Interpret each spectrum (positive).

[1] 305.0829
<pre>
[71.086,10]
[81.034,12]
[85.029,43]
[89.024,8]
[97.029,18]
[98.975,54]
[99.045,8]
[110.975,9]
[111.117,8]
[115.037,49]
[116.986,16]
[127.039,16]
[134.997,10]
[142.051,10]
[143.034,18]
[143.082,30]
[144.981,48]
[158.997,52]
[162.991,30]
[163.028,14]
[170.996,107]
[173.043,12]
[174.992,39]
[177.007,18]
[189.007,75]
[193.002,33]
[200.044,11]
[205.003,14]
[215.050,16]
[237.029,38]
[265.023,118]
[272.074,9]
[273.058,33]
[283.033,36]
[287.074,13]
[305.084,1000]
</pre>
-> Best ion formula, uncertain: C10H18NaO9+. A better scan would help confirm this. It comes off at 0.3 min.

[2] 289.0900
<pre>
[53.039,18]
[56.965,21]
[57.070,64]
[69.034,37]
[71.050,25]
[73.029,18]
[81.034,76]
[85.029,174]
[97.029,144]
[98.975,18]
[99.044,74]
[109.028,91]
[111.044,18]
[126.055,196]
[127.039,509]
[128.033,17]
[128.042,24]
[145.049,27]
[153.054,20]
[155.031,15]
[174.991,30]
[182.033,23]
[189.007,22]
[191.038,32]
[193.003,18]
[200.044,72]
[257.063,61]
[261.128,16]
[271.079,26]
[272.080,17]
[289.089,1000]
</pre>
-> Neutral losses: CH4O to 257.063, C6H12O6 to 109.028. Fragments with one fitting formula: 85.029 C4H5O2+, 57.070 C4H9+. Formula: undetermined. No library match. It comes off at 0.4 min.

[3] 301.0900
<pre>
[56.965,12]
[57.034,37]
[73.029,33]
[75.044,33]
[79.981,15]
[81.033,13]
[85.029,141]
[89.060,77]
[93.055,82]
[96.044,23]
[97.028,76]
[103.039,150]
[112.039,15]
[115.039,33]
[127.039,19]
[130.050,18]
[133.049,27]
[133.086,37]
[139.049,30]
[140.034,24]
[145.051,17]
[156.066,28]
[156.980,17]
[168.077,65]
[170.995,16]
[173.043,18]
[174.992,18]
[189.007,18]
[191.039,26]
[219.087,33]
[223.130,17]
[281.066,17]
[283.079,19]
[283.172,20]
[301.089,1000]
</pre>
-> Composition C11H18NaO8+; not identified further. A better scan would help confirm this. Estimated probability 0.92. It comes off at 0.4 min.
Peak assignments: 301.089: C11H18NaO8+ (precursor) | 283.079: C11H16NaO7+ (loss of H2O) | 219.087: C9H15O6+ (loss of C2H3NaO2) | 145.051: C6H9O4+ | 133.086: C6H13O3+ | 133.049: C5H9O4+ | 127.039: C6H7O3+ | 115.039: C5H7O3+ | 103.039: C4H7O3+ | 97.028: C5H5O2+ | 93.055: C3H9O3+ | 89.060: C4H9O2+ | 85.029: C4H5O2+ | 81.033: C5H5O+ | 75.044: C3H7O2+ | 73.029: C3H5O2+ | 57.034: C3H5O+

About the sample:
Species: Homo sapiens
Instrument: Q Exactive
Study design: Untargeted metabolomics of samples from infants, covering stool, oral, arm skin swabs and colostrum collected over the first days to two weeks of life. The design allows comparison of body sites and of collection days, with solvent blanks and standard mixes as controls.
This injection: material: arm skin swab; time: day 7; extract: ethanol-water (9:1); method: C18 reverse phase, positive ESI, Q Exactive
Keywords: SEED, untargeted metabolomics, fecal
MassIVE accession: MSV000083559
